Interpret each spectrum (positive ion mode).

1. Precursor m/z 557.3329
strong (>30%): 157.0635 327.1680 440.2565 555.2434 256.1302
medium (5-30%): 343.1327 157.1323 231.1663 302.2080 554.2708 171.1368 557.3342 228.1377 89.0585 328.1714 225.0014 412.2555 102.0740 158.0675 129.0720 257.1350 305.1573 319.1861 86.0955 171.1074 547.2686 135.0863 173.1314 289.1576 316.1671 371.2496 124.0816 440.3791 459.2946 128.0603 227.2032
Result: [M+H]+ of C30H44N4O6; probably Turnagainolide B, CCC(C)C1NC(=O)C(C)NC(=O)C(C(C)C)NC(=O)CC(C=Cc2ccccc2)OC(=O)C(C(C)C)NC1=O or a near isomer. RT = 5.1 min.
Fragment ions: 86.0955 C5H12N+; 157.0635 C11H9O+; 157.1323 C8H17N2O+; 171.1368 C10H19O2+; 173.1314 C13H17+; 228.1377 C15H18NO+; 289.1576 C21H21O+; 305.1573 C15H21N4O3+; 319.1861 C14H27N2O6+; 327.1680 C19H23N2O3+; 371.2496 C19H35N2O5+ (C11H10N2O lost); 412.2555 C24H34N3O3+ (C6H11NO3 lost); 440.2565 C28H32N4O+•; 459.2946 C25H39N4O4+ (C5H6O2 lost); 557.3342 precursor
Possible structures for C30H44N4O6 [M+H]+ (probability): 0.72 Turnagainolide B, CCC(C)C1NC(=O)C(C)NC(=O)C(C(C)C)NC(=O)CC(C=Cc2ccccc2)OC(=O)C(C(C)C)NC1=O; 0.28 other

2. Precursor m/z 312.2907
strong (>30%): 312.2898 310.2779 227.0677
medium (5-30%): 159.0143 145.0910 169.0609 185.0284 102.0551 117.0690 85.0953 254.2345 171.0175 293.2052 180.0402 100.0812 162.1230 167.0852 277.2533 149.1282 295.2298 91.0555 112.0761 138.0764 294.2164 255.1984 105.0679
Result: Mass differences fit H2O + NH3 to 277.2533. Fragments with one fitting formula: 102.0551 C4H8NO2+. RT = 5.5 min

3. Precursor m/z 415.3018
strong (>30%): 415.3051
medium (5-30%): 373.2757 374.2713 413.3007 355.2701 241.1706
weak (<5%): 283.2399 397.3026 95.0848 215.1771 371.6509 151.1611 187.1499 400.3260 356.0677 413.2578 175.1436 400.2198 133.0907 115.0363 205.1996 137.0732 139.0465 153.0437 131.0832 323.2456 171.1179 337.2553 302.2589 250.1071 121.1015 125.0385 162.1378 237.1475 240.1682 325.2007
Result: Fragments with one fitting formula: 95.0848 C7H11+. RT = 5.9 min

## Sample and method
Source: Homo sapiens
Mass spectrometer: maXis impact HD
Preparation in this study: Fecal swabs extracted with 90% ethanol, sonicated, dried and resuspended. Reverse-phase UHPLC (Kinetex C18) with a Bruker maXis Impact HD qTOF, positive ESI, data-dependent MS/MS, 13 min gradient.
Material: stool (fecal swab)
Extract: 90% ethanol-water
Method: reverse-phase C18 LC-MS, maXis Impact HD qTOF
Study: American Gut Phase 1 - Metabolomics
Accession: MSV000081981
